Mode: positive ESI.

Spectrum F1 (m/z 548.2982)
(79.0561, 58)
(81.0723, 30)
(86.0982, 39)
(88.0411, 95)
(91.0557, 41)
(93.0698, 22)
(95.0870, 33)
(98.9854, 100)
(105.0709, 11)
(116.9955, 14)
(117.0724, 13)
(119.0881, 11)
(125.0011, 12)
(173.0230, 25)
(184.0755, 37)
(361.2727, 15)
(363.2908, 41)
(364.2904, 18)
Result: Tentatively the lipid LPS 20:3 (C26H46NO9P, [M+H]+). Estimated probability 0.56. Retention 3.8 min.
Annotated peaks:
  79.0561 C6H7+
  86.0982 C5H12N+
  88.0411 C3H6NO2+
  91.0557 C7H7+
  93.0698 C7H9+
  95.0870 C7H11+
  98.9854 H4O4P+
  105.0709 C8H9+
  117.0724 C9H9+
  119.0881 C9H11+
  125.0011 C2H6O4P+
  361.2727 C23H37O3+
  363.2908 C23H39O3+

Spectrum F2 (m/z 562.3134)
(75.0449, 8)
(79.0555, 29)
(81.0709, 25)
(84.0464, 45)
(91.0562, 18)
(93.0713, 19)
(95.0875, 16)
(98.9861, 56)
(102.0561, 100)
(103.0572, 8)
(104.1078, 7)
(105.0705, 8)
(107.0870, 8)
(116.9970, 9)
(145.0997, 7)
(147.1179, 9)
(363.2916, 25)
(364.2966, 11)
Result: Likely formula C27H48NO9P ([M+H]+, ion C27H49NO9P+). Estimated probability 0.88. Retention 3.9 min.
Annotated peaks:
  75.0449 C3H7O2+
  79.0555 C6H7+
  81.0709 C6H9+
  84.0464 C4H6NO+
  91.0562 C7H7+
  93.0713 C7H9+
  95.0875 C7H11+
  98.9861 H4O4P+
  102.0561 C4H8NO2+
  104.1078 C5H14NO+
  105.0705 C8H9+
  107.0870 C8H11+
  147.1179 C11H15+
  363.2916 C23H39O3+

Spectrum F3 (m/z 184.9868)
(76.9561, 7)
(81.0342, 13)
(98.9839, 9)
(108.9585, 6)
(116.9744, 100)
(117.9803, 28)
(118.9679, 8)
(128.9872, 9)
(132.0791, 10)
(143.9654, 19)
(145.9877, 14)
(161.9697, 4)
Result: Reads as inorganic or metal-containing ion. A better scan would help confirm this. Estimated probability 0.65. Retention 3.9 min.

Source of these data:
Species: Mus musculus
Instrument: maXis
Study: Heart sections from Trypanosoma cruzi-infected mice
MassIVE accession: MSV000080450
